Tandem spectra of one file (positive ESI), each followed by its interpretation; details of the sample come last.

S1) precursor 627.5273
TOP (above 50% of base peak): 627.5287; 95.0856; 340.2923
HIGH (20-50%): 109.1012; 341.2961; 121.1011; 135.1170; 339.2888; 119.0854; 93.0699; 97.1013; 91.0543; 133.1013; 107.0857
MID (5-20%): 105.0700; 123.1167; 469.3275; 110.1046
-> Tentative composition C41H69O4+. Retention 42.1 min.

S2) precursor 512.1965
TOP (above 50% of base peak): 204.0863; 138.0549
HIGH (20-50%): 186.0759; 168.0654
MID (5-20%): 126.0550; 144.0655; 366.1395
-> Tentatively globo-H, CC(=O)NC1C(O)OC(CO)C(O)C1OC1OC(CO)C(O)C(O)C1OC1OC(C)C(O)C(O)C1O or a related isomer (C20H35NO15, [M+H-H2O]+). Class: Organooxygen compounds. Retention 43.6 min.
Possible structures for C20H35NO15 [M+H-H2O]+ (probability): globo-H, CC(=O)NC1C(O)OC(CO)C(O)C1OC1OC(CO)C(O)C(O)C1OC1OC(C)C(O)C(O)C1O, p=31% | Glycan Le-X Trisaccharide, CC(=O)NC1C(O)OC(CO)C(OC2OC(CO)C(O)C(O)C2O)C1OC1OC(C)C(O)C(O)C1O, p=8% | Glycan Le-A Trisaccharide, CC(=O)NC1C(O)OC(CO)C(OC2OC(C)C(O)C(O)C2O)C1OC1OC(CO)C(O)C(O)C1O, p=6% | not listed, p=55%
Fragment ions: m/z 366.1395 C14H24NO10+ | m/z 204.0863 C8H14NO5+ | m/z 186.0759 C8H12NO4+ | m/z 168.0654 C8H10NO3+ | m/z 144.0655 C6H10NO3+ | m/z 138.0549 C7H8NO2+ | m/z 126.0550 C6H8NO2+

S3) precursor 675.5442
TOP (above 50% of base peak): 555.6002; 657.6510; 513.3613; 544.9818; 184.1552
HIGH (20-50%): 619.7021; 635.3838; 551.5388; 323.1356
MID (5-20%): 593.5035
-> Tentative composition C37H76N2O6P+. Retention 43.0 min.

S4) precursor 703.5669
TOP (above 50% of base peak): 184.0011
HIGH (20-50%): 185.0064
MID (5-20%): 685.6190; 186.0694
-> A weak lead: SM 34:2;O2, C39H77N2O6P, [M+H]+. The selected precursor is its M+2 isotope peak. Retention 42.6 min.

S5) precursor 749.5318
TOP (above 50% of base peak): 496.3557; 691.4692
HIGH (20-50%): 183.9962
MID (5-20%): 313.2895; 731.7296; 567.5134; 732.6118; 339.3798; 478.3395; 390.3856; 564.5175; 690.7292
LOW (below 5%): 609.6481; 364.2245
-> Tentative composition C40H78O10P+. This scan alone may not settle the call. Retention 42.0 min.

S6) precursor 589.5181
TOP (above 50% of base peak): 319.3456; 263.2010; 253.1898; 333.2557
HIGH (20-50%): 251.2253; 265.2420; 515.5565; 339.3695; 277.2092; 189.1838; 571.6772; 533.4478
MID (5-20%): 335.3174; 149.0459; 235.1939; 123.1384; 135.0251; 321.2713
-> Ion formula C38H69O4+; adduct and structure open. This scan alone may not settle the call. Retention 43.6 min.

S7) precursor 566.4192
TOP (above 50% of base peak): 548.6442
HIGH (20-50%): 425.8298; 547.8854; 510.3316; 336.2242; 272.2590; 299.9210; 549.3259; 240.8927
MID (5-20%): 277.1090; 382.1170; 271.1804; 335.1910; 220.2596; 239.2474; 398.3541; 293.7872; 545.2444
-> Ion formula C29H61NO7P+; adduct and structure open. This scan alone may not settle the call. Retention 42.9 min.

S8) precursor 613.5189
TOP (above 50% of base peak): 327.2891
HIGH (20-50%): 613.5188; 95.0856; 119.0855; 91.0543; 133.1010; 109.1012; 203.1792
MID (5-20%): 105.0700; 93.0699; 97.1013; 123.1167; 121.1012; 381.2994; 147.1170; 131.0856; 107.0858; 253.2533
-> Tentative composition C40H69O4+. Retention 43.1 min.
Fragment ions: m/z 613.5188 C40H69O4+ (precursor) | m/z 381.2994 C23H41O4+ | m/z 327.2891 C20H39O3+ | m/z 253.2533 C17H33O+ | m/z 203.1792 C15H23+ | m/z 147.1170 C11H15+ | m/z 133.1010 C10H13+ | m/z 131.0856 C10H11+ | m/z 123.1167 C9H15+ | m/z 121.1012 C9H13+ | m/z 119.0855 C9H11+ | m/z 109.1012 C8H13+ | m/z 107.0858 C8H11+ | m/z 105.0700 C8H9+ | m/z 97.1013 C7H13+ | m/z 95.0856 C7H11+ | m/z 93.0699 C7H9+ | m/z 91.0543 C7H7+

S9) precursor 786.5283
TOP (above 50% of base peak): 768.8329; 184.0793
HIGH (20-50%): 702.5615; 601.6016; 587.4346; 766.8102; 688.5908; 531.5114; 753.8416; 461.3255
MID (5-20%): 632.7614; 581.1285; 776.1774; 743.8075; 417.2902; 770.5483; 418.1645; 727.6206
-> Tentative composition C42H77NO10P+. This scan alone may not settle the call. Much of the strong signal is not assigned to this ion. Retention 43.5 min.

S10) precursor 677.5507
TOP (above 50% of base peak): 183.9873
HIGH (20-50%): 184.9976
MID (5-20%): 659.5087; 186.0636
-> Reads as inorganic or metal-containing ion. Retention 42.2 min.

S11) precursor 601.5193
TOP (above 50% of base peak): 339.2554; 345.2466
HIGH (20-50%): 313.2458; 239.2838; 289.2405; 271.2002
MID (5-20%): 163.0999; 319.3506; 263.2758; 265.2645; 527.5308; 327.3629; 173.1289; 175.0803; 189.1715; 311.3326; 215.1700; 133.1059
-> Tentative composition C39H69O4+. Retention 42.6 min.

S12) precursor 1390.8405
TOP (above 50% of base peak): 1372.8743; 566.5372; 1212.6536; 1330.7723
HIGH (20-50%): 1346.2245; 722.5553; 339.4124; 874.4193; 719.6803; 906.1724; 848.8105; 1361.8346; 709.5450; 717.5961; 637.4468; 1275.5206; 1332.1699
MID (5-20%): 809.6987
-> Ion formula C66H124N3O27+; adduct and structure open. Another ion of the same compound would help confirm this. Much of the strong signal is not assigned to this ion. Retention 43.6 min.

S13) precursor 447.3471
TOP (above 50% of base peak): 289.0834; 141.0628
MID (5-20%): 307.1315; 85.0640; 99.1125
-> Tentative composition C28H47O4+. This scan alone may not settle the call. Much of the strong signal is not assigned to this ion. Retention 43.2 min.

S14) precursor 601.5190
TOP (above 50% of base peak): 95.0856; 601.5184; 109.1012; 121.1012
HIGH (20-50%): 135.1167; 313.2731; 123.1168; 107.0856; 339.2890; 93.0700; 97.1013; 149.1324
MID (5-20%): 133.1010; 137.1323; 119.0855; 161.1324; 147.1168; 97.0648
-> Likely formula C39H70O5 ([M+H-H2O]+, ion C39H69O4+). Retention 43.6 min.
Fragment ions: m/z 601.5184 C39H69O4+ (precursor) | m/z 339.2890 C21H39O3+ | m/z 313.2731 C19H37O3+ | m/z 161.1324 C12H17+ | m/z 149.1324 C11H17+ | m/z 147.1168 C11H15+ | m/z 137.1323 C10H17+ | m/z 135.1167 C10H15+ | m/z 133.1010 C10H13+ | m/z 123.1168 C9H15+ | m/z 121.1012 C9H13+ | m/z 119.0855 C9H11+ | m/z 109.1012 C8H13+ | m/z 107.0856 C8H11+ | m/z 97.1013 C7H13+ | m/z 97.0648 C6H9O+ | m/z 95.0856 C7H11+ | m/z 93.0700 C7H9+

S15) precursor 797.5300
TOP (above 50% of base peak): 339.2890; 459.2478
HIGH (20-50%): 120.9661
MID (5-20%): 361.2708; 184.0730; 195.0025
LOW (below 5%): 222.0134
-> Tentative composition C42H79NaO10P+. Retention 43.0 min.
Fragment ions: m/z 459.2478 C21H41NaO7P+ | m/z 361.2708 C21H38NaO3+ | m/z 339.2890 C21H39O3+ | m/z 195.0025 C3H9NaO6P+ | m/z 184.0730 C9H12O4+•

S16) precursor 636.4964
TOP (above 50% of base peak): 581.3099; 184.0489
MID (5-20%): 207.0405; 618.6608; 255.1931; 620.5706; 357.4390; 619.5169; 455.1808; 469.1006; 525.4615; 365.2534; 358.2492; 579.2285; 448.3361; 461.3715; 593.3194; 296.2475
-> Tentative composition C34H71NO7P+. Retention 42.1 min.

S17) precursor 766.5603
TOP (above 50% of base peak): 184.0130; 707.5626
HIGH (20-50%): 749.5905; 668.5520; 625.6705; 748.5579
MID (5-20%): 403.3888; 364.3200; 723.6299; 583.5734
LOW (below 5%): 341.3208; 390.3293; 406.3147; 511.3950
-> Tentative composition C40H81NO10P+. This scan alone may not settle the call. Retention 42.0 min.

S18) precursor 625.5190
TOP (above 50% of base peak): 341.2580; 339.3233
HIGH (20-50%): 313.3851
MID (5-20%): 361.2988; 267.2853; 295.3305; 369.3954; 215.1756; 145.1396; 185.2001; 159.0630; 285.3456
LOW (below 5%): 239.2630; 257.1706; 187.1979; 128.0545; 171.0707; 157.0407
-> Ion formula C41H69O4+; adduct and structure open. This scan alone may not settle the call. Retention 43.0 min.

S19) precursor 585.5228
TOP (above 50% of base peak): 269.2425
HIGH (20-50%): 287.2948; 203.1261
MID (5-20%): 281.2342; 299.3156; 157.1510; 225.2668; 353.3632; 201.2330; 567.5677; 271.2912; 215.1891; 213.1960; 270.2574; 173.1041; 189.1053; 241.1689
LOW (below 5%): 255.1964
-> Tentative composition C39H69O3+. This scan alone may not settle the call. Retention 43.3 min.

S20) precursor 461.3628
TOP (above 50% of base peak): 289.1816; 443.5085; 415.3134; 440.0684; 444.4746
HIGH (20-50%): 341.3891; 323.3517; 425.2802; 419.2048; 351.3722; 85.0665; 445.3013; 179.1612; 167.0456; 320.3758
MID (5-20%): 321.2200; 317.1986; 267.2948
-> Tentative composition C29H49O4+. This scan alone may not settle the call. Retention 43.2 min.

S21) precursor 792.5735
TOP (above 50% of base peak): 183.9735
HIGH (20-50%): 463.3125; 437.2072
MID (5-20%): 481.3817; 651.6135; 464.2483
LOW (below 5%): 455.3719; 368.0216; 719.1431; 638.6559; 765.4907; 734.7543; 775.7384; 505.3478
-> Tentative composition C42H83NO10P+. Retention 42.7 min.

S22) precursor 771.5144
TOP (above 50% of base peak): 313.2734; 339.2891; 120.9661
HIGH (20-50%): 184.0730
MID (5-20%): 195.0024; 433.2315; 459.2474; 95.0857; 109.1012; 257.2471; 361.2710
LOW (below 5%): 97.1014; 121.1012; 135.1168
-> Tentative composition C40H77NaO10P+. Retention 42.1 min.
Fragment ions: m/z 459.2474 C21H41NaO7P+ | m/z 433.2315 C19H39NaO7P+ | m/z 361.2710 C21H38NaO3+ | m/z 339.2891 C21H39O3+ | m/z 313.2734 C19H37O3+ | m/z 257.2471 C16H33O2+ | m/z 195.0024 C3H9NaO6P+ | m/z 184.0730 C9H12O4+• | m/z 135.1168 C10H15+ | m/z 121.1012 C9H13+ | m/z 109.1012 C8H13+ | m/z 97.1014 C7H13+ | m/z 95.0857 C7H11+

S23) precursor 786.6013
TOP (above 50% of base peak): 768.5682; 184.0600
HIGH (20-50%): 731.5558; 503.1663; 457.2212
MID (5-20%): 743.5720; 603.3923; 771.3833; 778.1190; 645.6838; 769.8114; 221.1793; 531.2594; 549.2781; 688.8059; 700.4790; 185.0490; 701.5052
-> Tentative composition C44H85NO8P+. Class: Glycerophospholipids. Retention 42.2 min.
Fragment ions: m/z 768.5682 C44H81O8P+• | m/z 731.5558 C41H80O8P+ loss of C3H5N | m/z 603.3923 C31H58NO8P+• | m/z 184.0600 C8H10NO4+

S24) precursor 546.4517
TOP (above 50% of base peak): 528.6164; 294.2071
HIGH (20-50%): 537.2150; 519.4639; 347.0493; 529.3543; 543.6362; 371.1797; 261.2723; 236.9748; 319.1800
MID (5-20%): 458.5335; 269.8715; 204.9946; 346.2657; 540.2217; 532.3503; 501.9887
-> Tentative composition C34H60NO4+. This scan alone may not settle the call. Retention 43.5 min.

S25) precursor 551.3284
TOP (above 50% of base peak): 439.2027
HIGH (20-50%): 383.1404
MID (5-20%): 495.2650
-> [M+H]+ of C34H47O4P; best candidate, uncertain: bis(2,4-ditert-butylphenyl) phenyl phosphate, CC(C)(C)c1ccc(OP(=O)(Oc2ccccc2)Oc2ccc(C(C)(C)C)cc2C(C)(C)C)c(C(C)(C)C)c1. Class: Organic phosphoric acids and derivatives. Retention 43.1 min.
Possible structures for C34H47O4P [M+H]+ (probability): bis(2,4-ditert-butylphenyl) phenyl phosphate, CC(C)(C)c1ccc(OP(=O)(Oc2ccccc2)Oc2ccc(C(C)(C)C)cc2C(C)(C)C)c(C(C)(C)C)c1, p=55% | not listed, p=45%
Fragment ions: m/z 495.2650 C30H40O4P+ loss of C4H8 | m/z 439.2027 C26H32O4P+ | m/z 383.1404 C22H24O4P+

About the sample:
Species: Homo sapiens
Instrument: LTQ Orbitrap Velos
Strain: Calu-3
Extract: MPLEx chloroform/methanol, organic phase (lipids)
Treatment: pandemic H1N1 influenza virus (Cal04)
Method: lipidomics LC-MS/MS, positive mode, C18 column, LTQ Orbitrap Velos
Material: cultured lung cells, lipid extract
Time: 12 h
Title: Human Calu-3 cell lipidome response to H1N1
Keywords: omics, lipidomics, H7N9
MassIVE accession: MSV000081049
